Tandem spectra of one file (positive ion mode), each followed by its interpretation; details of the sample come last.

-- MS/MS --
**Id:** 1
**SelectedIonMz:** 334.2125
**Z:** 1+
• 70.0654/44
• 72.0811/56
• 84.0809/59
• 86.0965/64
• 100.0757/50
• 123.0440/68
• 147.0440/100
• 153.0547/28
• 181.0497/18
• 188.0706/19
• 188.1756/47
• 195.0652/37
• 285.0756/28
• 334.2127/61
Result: C18H28N3O3+; most likely C18H27N3O3 as [M+H]+. No structure assigned. This scan alone may not settle the call. (p = 0.87). Retention time: 1.8 min.
Ranked candidates for C18H27N3O3 [M+H]+: CC(=O)NCCCNCCCCNC(=O)C=Cc1ccc(O)cc1 (in silico) 0.15; something else 0.85
Peaks: m/z 334.2127 C18H28N3O3+ (precursor); m/z 195.0652 C8H9N3O3+•; m/z 188.1756 C9H22N3O+; m/z 188.0706 C11H10NO2+; m/z 153.0547 C8H9O3+; m/z 147.0440 C9H7O2+; m/z 123.0440 C7H7O2+; m/z 100.0757 C5H10NO+; m/z 86.0965 C5H12N+; m/z 84.0809 C5H10N+; m/z 72.0811 C4H10N+; m/z 70.0654 C4H8N+

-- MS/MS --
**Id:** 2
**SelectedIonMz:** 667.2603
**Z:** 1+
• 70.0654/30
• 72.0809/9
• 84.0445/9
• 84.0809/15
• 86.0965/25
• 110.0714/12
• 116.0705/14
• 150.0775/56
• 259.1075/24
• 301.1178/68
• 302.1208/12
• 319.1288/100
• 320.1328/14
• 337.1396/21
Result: Low-mass fragments fit 116.0705 C5H10NO2+, 86.0965 C5H12N+, 84.0809 C5H10N+, 84.0445 C4H6NO+, 72.0809 C4H10N+, 70.0654 C4H8N+. Possible markers: 86.0965 (leucine or isoleucine immonium), 70.0654 (proline immonium). Retention time: 2.1 min.

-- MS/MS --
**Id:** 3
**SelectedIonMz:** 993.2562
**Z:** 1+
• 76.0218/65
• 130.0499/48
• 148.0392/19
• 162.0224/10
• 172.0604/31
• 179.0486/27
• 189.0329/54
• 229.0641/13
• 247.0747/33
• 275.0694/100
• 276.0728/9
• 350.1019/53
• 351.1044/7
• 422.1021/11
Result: Best ion formula, uncertain: C40H49N8O18S2+. This ion alone may not settle the call. (p = 0.51). Retention time: 2.2 min.
Peaks: m/z 172.0604 C7H10NO4+; m/z 162.0224 C5H8NO3S+; m/z 130.0499 C5H8NO3+; m/z 76.0218 C2H6NS+

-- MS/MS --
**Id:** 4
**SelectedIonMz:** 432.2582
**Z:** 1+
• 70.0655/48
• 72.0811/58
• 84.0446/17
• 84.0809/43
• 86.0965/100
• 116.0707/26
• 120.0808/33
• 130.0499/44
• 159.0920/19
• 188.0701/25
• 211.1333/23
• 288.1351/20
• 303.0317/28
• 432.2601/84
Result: Low-mass fragments fit 130.0499 C5H8NO3+, 120.0808 C8H10N+, 116.0707 C5H10NO2+, 86.0965 C5H12N+, 84.0809 C5H10N+, 84.0446 C4H6NO+, 72.0811 C4H10N+, 70.0655 C4H8N+. Possible markers: 120.0808 (phenylalanine immonium), 86.0965 (leucine or isoleucine immonium), 84.0809 (lysine or pipecolate immonium). Retention time: 2.5 min.

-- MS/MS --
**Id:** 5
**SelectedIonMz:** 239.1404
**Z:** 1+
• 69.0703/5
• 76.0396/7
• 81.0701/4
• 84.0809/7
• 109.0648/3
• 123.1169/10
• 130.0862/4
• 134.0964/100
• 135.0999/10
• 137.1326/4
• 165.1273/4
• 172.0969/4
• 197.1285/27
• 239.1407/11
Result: Best ion formula, uncertain: C12H19N2O3+. (p = 0.72). Retention time: 2.5 min.
Ranked candidates for C12H18N2O3 [M+H]+: CC(=O)NC(CCCCn1cccc1)C(=O)O (in silico) 0.17; something else 0.83
Peaks: m/z 239.1407 C12H19N2O3+ (precursor); m/z 197.1285 C10H17N2O2+ (C2H2O lost); m/z 172.0969 C8H14NO3+ (C4H5N lost); m/z 134.0964 C9H12N+; m/z 130.0862 C6H12NO2+; m/z 123.1169 C9H15+; m/z 84.0809 C5H10N+; m/z 76.0396 C2H6NO2+; m/z 69.0703 C5H9+

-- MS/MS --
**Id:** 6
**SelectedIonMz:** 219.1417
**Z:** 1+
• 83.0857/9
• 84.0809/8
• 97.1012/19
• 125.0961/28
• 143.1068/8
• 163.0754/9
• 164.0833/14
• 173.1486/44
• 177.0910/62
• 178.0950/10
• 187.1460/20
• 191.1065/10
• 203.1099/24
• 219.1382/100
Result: Low-mass fragments fit 97.1012 C7H13+, 83.0857 C6H11+. Retention time: 2.7 min.

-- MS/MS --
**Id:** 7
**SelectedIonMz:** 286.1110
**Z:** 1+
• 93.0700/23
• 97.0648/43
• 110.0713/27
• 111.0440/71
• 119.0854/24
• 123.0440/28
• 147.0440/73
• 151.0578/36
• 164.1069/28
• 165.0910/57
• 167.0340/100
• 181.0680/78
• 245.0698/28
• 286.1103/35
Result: Low-mass fragments fit 119.0854 C9H11+, 93.0700 C7H9+. Ranked ion formulas (unconfirmed): C13H20NO4S+, score 0.47. Retention time: 2.7 min.

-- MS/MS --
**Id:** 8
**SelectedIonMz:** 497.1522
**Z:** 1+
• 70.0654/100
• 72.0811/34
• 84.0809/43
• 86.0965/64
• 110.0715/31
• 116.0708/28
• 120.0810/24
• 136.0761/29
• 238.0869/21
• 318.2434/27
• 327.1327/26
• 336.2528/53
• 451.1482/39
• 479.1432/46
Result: Precursor loses H2O to 479.1432, CH2O2 to 451.1482. Low-mass fragments fit 136.0761 C8H10NO+, 120.0810 C8H10N+, 116.0708 C5H10NO2+, 86.0965 C5H12N+, 84.0809 C5H10N+, 72.0811 C4H10N+, 70.0654 C4H8N+. Possible markers: 136.0761 (tyrosine immonium), 120.0810 (phenylalanine immonium), 86.0965 (leucine or isoleucine immonium). Retention time: 2.8 min.

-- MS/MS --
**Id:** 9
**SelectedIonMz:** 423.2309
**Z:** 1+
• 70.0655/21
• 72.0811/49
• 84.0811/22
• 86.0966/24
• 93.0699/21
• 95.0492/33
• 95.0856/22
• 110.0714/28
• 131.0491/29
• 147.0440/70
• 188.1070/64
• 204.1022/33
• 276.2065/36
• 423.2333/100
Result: Low-mass fragments fit 95.0856 C7H11+, 93.0699 C7H9+, 86.0966 C5H12N+, 84.0811 C5H10N+, 72.0811 C4H10N+, 70.0655 C4H8N+. Possible markers: 86.0966 (leucine or isoleucine immonium), 84.0811 (lysine or pipecolate immonium), 70.0655 (proline immonium). Retention time: 2.9 min.

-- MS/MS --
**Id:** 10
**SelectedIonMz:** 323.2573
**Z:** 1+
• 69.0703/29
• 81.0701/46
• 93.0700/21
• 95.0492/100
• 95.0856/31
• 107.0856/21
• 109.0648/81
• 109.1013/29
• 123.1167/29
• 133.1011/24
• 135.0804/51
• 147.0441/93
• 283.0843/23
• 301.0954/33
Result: Low-mass fragments fit 133.1011 C10H13+, 123.1167 C9H15+, 109.1013 C8H13+, 107.0856 C8H11+, 95.0856 C7H11+, 93.0700 C7H9+, 81.0701 C6H9+, 69.0703 C5H9+. Retention time: 3.0 min.

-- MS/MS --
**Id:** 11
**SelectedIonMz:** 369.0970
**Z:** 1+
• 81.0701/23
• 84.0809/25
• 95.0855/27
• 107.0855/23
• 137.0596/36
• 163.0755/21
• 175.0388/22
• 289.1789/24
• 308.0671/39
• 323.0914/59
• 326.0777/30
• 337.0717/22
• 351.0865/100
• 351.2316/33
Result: Precursor loses H2O to 351.0865, CH4O to 337.0717, CH2O2 to 323.0914. Low-mass fragments fit 107.0855 C8H11+, 95.0855 C7H11+, 84.0809 C5H10N+, 81.0701 C6H9+. Possible markers: 84.0809 (lysine or pipecolate immonium). Ranked ion formulas (unconfirmed): C12H21N2O9S+, score 0.18. Retention time: 3.3 min.

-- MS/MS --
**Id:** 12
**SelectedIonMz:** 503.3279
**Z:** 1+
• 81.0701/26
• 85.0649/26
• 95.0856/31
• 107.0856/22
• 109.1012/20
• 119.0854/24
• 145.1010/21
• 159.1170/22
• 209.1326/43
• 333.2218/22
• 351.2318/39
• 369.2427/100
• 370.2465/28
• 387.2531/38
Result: Low-mass fragments fit 159.1170 C12H15+, 145.1010 C11H13+, 119.0854 C9H11+, 109.1012 C8H13+, 107.0856 C8H11+, 95.0856 C7H11+, 81.0701 C6H9+. Retention time: 3.4 min.

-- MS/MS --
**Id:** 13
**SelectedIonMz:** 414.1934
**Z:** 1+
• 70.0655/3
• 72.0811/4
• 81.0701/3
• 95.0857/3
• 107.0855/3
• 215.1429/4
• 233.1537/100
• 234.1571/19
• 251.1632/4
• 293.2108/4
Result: Best ion formula, uncertain: C20H32NO6S+. This scan alone may not settle the call. (p = 0.88). Retention time: 3.4 min.
Peaks: m/z 293.2108 C18H29O3+; m/z 233.1537 C15H21O2+; m/z 215.1429 C15H19O+; m/z 72.0811 C4H10N+

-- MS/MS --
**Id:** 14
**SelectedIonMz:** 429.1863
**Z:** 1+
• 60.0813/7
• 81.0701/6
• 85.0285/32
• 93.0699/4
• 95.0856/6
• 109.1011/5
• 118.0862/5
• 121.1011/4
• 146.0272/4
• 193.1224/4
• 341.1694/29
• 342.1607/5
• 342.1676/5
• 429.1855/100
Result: C18H34N2NaO4S2+; most likely C18H34N2O4S2 as [M+Na]+. No structure assigned. Likely class: Carboxylic acids and derivatives. This ion alone may not settle the call. (p = 0.81). Retention time: 3.6 min.
Peaks: m/z 429.1855 C18H34N2NaO4S2+ (precursor); m/z 193.1224 C12H17O2+; m/z 146.0272 C5H8NO2S+; m/z 118.0862 C5H12NO2+; m/z 109.1011 C8H13+; m/z 95.0856 C7H11+; m/z 93.0699 C7H9+; m/z 85.0285 C4H5O2+; m/z 81.0701 C6H9+; m/z 60.0813 C3H10N+

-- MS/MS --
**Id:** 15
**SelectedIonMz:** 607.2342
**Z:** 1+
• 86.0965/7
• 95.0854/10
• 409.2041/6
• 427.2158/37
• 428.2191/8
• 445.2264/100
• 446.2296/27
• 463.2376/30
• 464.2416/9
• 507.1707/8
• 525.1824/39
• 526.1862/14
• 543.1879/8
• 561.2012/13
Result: Low-mass fragments fit 95.0854 C7H11+, 86.0965 C5H12N+. Retention time: 3.6 min.

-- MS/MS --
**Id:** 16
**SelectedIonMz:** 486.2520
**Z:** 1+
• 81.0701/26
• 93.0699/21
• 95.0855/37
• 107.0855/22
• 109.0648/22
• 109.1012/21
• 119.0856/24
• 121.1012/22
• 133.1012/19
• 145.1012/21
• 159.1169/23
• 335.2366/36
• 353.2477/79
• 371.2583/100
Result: Best ion formula, uncertain: C24H40NO7S+. (p = 0.76). Retention time: 3.6 min.
Peaks: m/z 159.1169 C12H15+; m/z 145.1012 C11H13+; m/z 133.1012 C10H13+; m/z 119.0856 C9H11+; m/z 109.1012 C8H13+; m/z 109.0648 C7H9O+; m/z 107.0855 C8H11+; m/z 95.0855 C7H11+; m/z 93.0699 C7H9+; m/z 81.0701 C6H9+

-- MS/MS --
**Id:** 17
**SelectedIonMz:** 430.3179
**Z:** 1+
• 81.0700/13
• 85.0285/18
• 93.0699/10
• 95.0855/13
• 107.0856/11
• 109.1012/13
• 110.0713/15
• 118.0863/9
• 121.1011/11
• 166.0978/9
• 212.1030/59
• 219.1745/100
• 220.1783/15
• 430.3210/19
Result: Best ion formula, uncertain: C23H44NO6+. This scan alone may not settle the call. (p = 0.82). Retention time: 3.8 min.
Peaks: m/z 430.3210 C23H44NO6+ (precursor); m/z 219.1745 C15H23O+; m/z 212.1030 C11H16O4+•; m/z 118.0863 C5H12NO2+; m/z 109.1012 C8H13+; m/z 107.0856 C8H11+; m/z 95.0855 C7H11+; m/z 93.0699 C7H9+; m/z 85.0285 C4H5O2+; m/z 81.0700 C6H9+

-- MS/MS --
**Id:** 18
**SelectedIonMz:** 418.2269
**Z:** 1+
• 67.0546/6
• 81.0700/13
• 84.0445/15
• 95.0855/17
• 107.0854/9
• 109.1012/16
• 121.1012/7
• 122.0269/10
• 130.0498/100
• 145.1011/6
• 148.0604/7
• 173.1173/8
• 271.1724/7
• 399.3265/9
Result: Low-mass fragments fit 145.1011 C11H13+, 130.0498 C5H8NO3+, 109.1012 C8H13+, 107.0854 C8H11+, 95.0855 C7H11+, 84.0445 C4H6NO+, 81.0700 C6H9+, 67.0546 C5H7+. Ranked ion formulas (unconfirmed): C20H36NO6S+, score 0.16. Retention time: 3.8 min.

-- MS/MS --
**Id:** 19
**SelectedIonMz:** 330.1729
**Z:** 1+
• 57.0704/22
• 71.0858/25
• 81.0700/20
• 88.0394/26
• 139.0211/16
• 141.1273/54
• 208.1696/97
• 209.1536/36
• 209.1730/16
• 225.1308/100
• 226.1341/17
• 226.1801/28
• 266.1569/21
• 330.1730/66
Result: C16H28NO4S+; most likely C16H27NO4S as [M+H]+. No structure assigned. (p = 0.87). Retention time: 3.9 min.
Peaks: m/z 330.1730 C16H28NO4S+ (precursor); m/z 266.1569 C15H24NOS+ (CH2O2 + H2O lost); m/z 226.1801 C13H24NO2+; m/z 225.1308 C13H21OS+; m/z 209.1536 C13H21O2+; m/z 208.1696 C13H22NO+; m/z 141.1273 C9H17O+; m/z 139.0211 C7H7OS+; m/z 88.0394 C3H6NO2+; m/z 81.0700 C6H9+; m/z 71.0858 C5H11+; m/z 57.0704 C4H9+

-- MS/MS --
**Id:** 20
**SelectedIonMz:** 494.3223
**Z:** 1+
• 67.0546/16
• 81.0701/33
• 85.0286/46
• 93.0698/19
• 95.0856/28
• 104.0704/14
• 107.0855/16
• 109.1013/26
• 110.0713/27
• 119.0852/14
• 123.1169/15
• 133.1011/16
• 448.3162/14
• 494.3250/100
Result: C26H44N3O6+; most likely C26H43N3O6 as [M+H]+. No structure assigned. This scan alone may not settle the call. (p = 0.82). Retention time: 3.9 min.
Ranked candidates for C26H43N3O6 [M+H]+: CC(=O)N(C(=O)CCCCCCCCCCCCCCCCC(=O)O)C(Cc1cnc[nH]1)C(=O)O (in silico) 0.14; something else 0.86
Peaks: m/z 494.3250 C26H44N3O6+ (precursor); m/z 448.3162 C25H42N3O4+ (CH2O2 lost); m/z 133.1011 C10H13+; m/z 123.1169 C9H15+; m/z 119.0852 C9H11+; m/z 110.0713 C5H8N3+; m/z 109.1013 C8H13+; m/z 107.0855 C8H11+; m/z 104.0704 C4H10NO2+; m/z 95.0856 C7H11+; m/z 93.0698 C7H9+; m/z 85.0286 C4H5O2+; m/z 81.0701 C6H9+; m/z 67.0546 C5H7+

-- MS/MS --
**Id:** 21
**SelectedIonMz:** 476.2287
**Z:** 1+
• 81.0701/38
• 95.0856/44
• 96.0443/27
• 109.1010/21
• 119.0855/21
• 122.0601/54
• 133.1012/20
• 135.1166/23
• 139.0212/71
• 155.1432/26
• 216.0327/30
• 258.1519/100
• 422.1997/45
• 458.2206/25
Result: Precursor loses H2O to 458.2206. Low-mass fragments fit 135.1166 C10H15+, 133.1012 C10H13+, 119.0855 C9H11+, 109.1010 C8H13+, 95.0856 C7H11+, 81.0701 C6H9+. Ranked ion formulas (unconfirmed): C22H38NO8S+, score 0.12; C20H39NNaO8S+, score 0.09. Retention time: 4.1 min.

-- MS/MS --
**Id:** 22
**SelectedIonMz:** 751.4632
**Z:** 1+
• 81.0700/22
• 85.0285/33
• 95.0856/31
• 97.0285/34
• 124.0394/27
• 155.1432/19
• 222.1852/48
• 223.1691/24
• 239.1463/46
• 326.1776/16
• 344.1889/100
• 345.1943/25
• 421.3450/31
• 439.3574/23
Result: Low-mass fragments fit 95.0856 C7H11+, 85.0285 C4H5O2+, 81.0700 C6H9+. Retention time: 4.2 min.

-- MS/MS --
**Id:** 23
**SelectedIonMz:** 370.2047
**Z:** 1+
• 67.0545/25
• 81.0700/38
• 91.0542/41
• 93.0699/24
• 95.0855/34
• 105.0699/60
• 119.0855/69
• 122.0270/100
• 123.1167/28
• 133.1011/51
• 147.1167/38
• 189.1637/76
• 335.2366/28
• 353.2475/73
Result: C19H32NO4S+; most likely C19H31NO4S as [M+H]+. No structure assigned. (p = 0.88). Retention time: 4.2 min.
Peaks: m/z 189.1637 C14H21+; m/z 147.1167 C11H15+; m/z 133.1011 C10H13+; m/z 123.1167 C9H15+; m/z 122.0270 C3H8NO2S+; m/z 119.0855 C9H11+; m/z 105.0699 C8H9+; m/z 95.0855 C7H11+; m/z 93.0699 C7H9+; m/z 91.0542 C7H7+; m/z 81.0700 C6H9+; m/z 67.0545 C5H7+

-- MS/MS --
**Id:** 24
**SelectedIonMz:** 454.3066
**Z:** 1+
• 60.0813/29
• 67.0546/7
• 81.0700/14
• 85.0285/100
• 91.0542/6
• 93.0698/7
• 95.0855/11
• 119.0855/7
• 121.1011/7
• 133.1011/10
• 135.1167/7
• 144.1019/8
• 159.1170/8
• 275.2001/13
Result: Low-mass fragments fit 159.1170 C12H15+, 135.1167 C10H15+, 133.1011 C10H13+, 119.0855 C9H11+, 95.0855 C7H11+, 93.0698 C7H9+, 91.0542 C7H7+, 85.0285 C4H5O2+, 81.0700 C6H9+, 67.0546 C5H7+, 60.0813 C3H10N+. Possible markers: 85.0285 (the acylcarnitine marker). Ranked ion formulas (unconfirmed): C27H40N3O3+, score 0.24; C25H45NO4P+, score 0.11. Retention time: 4.3 min.

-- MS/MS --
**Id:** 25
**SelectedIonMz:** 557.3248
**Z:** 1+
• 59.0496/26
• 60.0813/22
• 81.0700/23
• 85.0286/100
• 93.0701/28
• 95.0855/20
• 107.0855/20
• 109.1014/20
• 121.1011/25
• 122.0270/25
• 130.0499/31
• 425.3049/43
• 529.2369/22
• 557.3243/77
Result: Low-mass fragments fit 130.0499 C5H8NO3+, 109.1014 C8H13+, 107.0855 C8H11+, 95.0855 C7H11+, 93.0701 C7H9+, 85.0286 C4H5O2+, 81.0700 C6H9+, 60.0813 C3H10N+, 59.0496 C3H7O+. Possible markers: 85.0286 (the acylcarnitine marker). Retention time: 4.4 min.

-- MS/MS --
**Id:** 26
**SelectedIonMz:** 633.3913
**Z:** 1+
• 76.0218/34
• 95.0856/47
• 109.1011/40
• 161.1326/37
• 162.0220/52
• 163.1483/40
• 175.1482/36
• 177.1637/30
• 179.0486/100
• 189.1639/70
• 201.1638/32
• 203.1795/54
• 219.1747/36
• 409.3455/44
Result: C35H57N2O6S+; most likely C35H56N2O6S as [M+H]+. No structure assigned. (p = 0.71). Retention time: 4.5 min.
Peaks: m/z 409.3455 C29H45O+; m/z 219.1747 C15H23O+; m/z 203.1795 C15H23+; m/z 201.1638 C15H21+; m/z 189.1639 C14H21+; m/z 177.1637 C13H21+; m/z 175.1482 C13H19+; m/z 163.1483 C12H19+; m/z 162.0220 C5H8NO3S+; m/z 161.1326 C12H17+; m/z 109.1011 C8H13+; m/z 95.0856 C7H11+; m/z 76.0218 C2H6NS+

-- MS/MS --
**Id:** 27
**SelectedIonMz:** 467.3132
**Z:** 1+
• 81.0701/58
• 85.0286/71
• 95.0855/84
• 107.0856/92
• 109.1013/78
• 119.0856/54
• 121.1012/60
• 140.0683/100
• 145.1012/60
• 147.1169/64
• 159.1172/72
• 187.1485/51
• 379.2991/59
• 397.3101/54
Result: Best ion formula, uncertain: C30H43O4+. This ion alone may not settle the call. (p = 0.57). Retention time: 4.5 min.
Peaks: m/z 397.3101 C27H41O2+ (C3H2O2 lost); m/z 379.2991 C27H39O+ (C3H4O3 lost); m/z 187.1485 C14H19+; m/z 159.1172 C12H15+; m/z 147.1169 C11H15+; m/z 145.1012 C11H13+; m/z 119.0856 C9H11+; m/z 109.1013 C8H13+; m/z 107.0856 C8H11+; m/z 95.0855 C7H11+; m/z 85.0286 C4H5O2+; m/z 81.0701 C6H9+

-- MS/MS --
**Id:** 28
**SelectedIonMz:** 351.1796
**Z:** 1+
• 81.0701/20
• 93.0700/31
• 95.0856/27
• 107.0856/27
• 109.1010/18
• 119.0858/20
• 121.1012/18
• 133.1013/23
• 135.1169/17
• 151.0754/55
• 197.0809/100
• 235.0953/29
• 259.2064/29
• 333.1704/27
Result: Best ion formula, uncertain: C19H27O6+. (p = 0.53). Retention time: 4.8 min.
Peaks: m/z 333.1704 C19H25O5+ (H2O lost); m/z 235.0953 C13H15O4+; m/z 197.0809 C10H13O4+; m/z 151.0754 C9H11O2+; m/z 135.1169 C10H15+; m/z 133.1013 C10H13+; m/z 119.0858 C9H11+; m/z 109.1010 C8H13+; m/z 107.0856 C8H11+; m/z 95.0856 C7H11+; m/z 93.0700 C7H9+; m/z 81.0701 C6H9+

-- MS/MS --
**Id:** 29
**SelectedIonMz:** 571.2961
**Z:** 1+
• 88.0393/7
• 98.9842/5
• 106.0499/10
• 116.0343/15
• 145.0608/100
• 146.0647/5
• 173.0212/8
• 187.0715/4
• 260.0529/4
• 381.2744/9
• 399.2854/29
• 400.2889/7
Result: Best ion formula, uncertain: C24H48N2O11P+. Likely class: Carboxylic acids and derivatives. (p = 0.66). Retention time: 4.8 min.
Peaks: m/z 173.0212 C3H10O6P+; m/z 145.0608 C5H9N2O3+; m/z 116.0343 C4H6NO3+; m/z 106.0499 C3H8NO3+; m/z 98.9842 H4O4P+; m/z 88.0393 C3H6NO2+

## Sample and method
Source: Mus musculus
Mass spectrometer: Q Exactive
Preparation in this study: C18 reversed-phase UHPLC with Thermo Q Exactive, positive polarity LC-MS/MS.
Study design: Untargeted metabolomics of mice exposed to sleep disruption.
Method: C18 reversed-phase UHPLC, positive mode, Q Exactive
Strain: C57BL/6N
Treatment: sleep disruption (group not specified)
Project: ONR MouseStudy
Keywords: Sleep disruption
